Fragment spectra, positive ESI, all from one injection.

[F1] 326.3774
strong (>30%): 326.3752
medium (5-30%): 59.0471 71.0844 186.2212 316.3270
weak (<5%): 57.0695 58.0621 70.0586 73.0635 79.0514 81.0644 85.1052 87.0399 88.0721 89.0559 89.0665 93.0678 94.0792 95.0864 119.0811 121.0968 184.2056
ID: Tentatively Didecyl-dimethylammonium, CCCCCCCCCC[N+](C)(C)CCCCCCCCCC or a related isomer (C22H48N, [M]+). Elutes at 0.6 min.

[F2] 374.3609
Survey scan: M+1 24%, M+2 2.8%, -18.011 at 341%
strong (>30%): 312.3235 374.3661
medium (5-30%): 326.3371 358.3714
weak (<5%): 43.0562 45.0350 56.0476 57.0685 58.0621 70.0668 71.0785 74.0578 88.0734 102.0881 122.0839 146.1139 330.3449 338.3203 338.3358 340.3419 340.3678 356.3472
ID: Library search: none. Formula candidates: C22H48NO3+ (25% of fragment height). Elutes at 0.6 min.

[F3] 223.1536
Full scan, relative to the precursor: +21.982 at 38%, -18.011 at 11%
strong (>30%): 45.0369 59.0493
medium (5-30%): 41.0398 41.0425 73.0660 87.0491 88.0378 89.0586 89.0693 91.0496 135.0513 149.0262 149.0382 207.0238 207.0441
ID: Likely formula C10H22O5 ([M+H]+, ion C10H23O5+). Much of the strong signal is not assigned to this ion. Elutes at 0.6 min.

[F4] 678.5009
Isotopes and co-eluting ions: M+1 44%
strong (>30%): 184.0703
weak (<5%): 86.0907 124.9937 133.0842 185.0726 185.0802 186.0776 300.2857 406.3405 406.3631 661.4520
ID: Best ion formula, uncertain: C36H73NO8P+. This scan alone may not settle the call. Elutes at 0.6 min.

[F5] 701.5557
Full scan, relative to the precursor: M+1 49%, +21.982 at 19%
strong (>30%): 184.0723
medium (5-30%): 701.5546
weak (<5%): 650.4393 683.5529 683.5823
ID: Likely the lipid SM 34:2;O2 (C39H77N2O6P, [M+H]+). (p = 0.81). Elutes at 0.6 min.
Assigned peaks: 184.0723 C5H15NO4P+; 701.5546 C39H78N2O6P+ precursor

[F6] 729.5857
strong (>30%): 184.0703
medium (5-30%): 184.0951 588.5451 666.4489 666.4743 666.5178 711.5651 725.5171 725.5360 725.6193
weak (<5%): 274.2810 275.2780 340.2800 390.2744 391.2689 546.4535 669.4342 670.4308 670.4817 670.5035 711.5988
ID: Best ion formula, uncertain: C41H82N2O6P+. Elutes at 0.7 min.

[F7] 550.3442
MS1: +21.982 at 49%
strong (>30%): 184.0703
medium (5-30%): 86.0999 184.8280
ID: The ion is C27H53NO8P+. This scan alone may not settle the call. Elutes at 0.7 min.

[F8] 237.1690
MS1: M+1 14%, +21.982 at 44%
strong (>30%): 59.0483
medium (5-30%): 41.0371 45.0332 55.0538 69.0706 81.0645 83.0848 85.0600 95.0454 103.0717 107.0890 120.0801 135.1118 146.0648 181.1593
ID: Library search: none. Formula candidates: C11H25O5+ (52% of fragment height); C12H21N4O+ (65% of fragment height). If right, neutral C11H24O5, [M+H]+. Assuming C11H25O5+: fragments: 83.0848 C6H11+, 69.0706 C5H9+, 59.0483 C3H7O+, 55.0538 C4H7+, 45.0332 C2H5O+, 41.0371 C3H5+. Elutes at 0.7 min.

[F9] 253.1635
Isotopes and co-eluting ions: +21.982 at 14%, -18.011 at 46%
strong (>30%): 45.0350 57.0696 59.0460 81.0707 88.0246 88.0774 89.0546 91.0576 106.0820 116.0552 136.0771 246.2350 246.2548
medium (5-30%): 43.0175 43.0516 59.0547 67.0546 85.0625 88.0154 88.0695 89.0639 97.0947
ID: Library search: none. No confident formula. Small ions: 81.0707 C6H9+, 67.0546 C5H7+, 57.0696 C4H9+, 43.0175 C2H3O+. Elutes at 0.7 min.

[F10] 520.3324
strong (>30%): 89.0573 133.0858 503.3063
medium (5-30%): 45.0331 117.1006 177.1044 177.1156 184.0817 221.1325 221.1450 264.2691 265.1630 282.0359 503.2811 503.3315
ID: The ion is C22H50NO12+. Class: Organooxygen compounds. (p = 0.98). Elutes at 0.7 min.
Assigned peaks: 45.0331 C2H5O+; 133.0858 C6H13O3+; 184.0817 C5H14NO6+; 221.1325 C17H17+; 264.2691 C18H34N+; 265.1630 C12H25O6+; 503.3063 C22H47O12+ loss of NH3

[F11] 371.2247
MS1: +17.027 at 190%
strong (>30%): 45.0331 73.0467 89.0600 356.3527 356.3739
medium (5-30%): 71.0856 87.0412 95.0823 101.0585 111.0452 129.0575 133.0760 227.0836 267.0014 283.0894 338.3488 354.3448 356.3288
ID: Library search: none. No confident formula. Small ions: 111.0452 C6H7O2+, 89.0600 C4H9O2+, 71.0856 C5H11+, 45.0331 C2H5O+. Often a marker: 89.0600 (polyethylene glycol unit); isomers are possible. Elutes at 0.7 min.

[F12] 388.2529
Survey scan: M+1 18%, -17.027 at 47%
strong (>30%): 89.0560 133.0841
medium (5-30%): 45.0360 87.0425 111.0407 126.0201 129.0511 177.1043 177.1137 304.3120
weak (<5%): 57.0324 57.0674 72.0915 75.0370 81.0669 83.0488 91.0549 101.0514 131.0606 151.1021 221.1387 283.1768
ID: The ion is C16H38NO9+. This scan alone may not settle the call. Much of the strong signal is not assigned to this ion. Elutes at 0.7 min.

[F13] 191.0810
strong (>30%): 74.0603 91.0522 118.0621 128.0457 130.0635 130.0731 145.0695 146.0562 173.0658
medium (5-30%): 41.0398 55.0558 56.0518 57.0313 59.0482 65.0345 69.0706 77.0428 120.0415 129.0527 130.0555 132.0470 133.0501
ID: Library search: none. No confident formula. Small ions: 74.0603 C3H8NO+, 69.0706 C5H9+, 59.0482 C3H7O+, 41.0398 C3H5+. The spectrum may be mixed. Elutes at 0.7 min.

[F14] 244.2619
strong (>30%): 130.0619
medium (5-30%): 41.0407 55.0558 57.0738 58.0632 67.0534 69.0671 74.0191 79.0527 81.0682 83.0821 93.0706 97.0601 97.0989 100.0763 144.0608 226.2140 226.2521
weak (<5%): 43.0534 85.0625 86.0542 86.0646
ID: Best ion formula, uncertain: C15H34NO+. This scan alone may not settle the call. Much of the strong signal is not assigned to this ion. The spectrum may be mixed. Elutes at 0.7 min.

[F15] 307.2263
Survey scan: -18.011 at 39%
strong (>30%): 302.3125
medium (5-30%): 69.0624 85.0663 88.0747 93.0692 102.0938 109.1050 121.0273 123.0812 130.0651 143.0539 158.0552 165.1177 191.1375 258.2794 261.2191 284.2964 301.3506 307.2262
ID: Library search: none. No confident formula. Small ions: 123.0812 C8H11O+, 88.0747 C4H10NO+. Elutes at 0.7 min.

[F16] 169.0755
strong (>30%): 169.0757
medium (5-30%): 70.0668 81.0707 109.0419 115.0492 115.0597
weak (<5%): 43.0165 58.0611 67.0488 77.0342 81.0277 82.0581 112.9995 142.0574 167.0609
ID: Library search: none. No confident formula. Elutes at 0.8 min.

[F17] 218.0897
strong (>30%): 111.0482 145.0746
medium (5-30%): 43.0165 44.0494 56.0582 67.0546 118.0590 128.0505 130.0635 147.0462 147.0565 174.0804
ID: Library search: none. No confident formula. Small ions: 67.0546 C5H7+, 44.0494 C2H6N+, 43.0165 C2H3O+. The spectrum may be mixed. Elutes at 0.8 min.

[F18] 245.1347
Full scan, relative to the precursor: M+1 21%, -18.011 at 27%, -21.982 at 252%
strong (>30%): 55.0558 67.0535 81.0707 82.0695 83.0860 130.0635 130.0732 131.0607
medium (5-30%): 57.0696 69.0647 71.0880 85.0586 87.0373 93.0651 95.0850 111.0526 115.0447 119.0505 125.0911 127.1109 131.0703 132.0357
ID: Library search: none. No confident formula. Small ions: 83.0860 C6H11+, 81.0707 C6H9+, 57.0696 C4H9+. Elutes at 0.8 min.

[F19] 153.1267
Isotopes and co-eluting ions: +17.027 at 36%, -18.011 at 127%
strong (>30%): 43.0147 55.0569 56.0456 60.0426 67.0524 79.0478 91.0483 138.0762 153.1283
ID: Best ion formula, uncertain: C10H17O+. This ion alone may not settle the call. Much of the strong signal is not assigned to this ion. Elutes at 0.8 min.

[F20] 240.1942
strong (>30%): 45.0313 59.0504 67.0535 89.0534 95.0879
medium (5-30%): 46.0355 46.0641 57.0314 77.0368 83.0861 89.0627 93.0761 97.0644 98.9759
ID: Best ion formula, uncertain: C12H27NNaO2+. This ion alone may not settle the call. Much of the strong signal is not assigned to this ion. The spectrum may be mixed. Elutes at 0.8 min.

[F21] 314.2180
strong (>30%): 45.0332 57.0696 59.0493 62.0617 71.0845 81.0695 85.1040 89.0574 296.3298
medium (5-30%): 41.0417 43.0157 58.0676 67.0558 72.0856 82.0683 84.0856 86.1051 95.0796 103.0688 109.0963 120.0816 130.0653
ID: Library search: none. No confident formula. Small ions: 81.0695 C6H9+, 71.0845 C5H11+, 59.0493 C3H7O+, 57.0696 C4H9+, 45.0332 C2H5O+. Elutes at 0.8 min.

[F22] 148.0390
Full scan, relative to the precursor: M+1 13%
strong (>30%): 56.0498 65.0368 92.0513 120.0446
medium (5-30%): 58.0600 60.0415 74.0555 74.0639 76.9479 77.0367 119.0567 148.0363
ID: Likely formula C8H5NO2 ([M+H]+, ion C8H6NO2+). Much of the strong signal is not assigned to this ion. Elutes at 0.8 min.

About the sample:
Organism or sample type: Homo sapiens
Instrument: ABI Sciex 6600 TripleTOF
Strain: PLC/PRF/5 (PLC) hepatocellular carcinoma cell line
Genotype: wild type
Material: Cultured cells
This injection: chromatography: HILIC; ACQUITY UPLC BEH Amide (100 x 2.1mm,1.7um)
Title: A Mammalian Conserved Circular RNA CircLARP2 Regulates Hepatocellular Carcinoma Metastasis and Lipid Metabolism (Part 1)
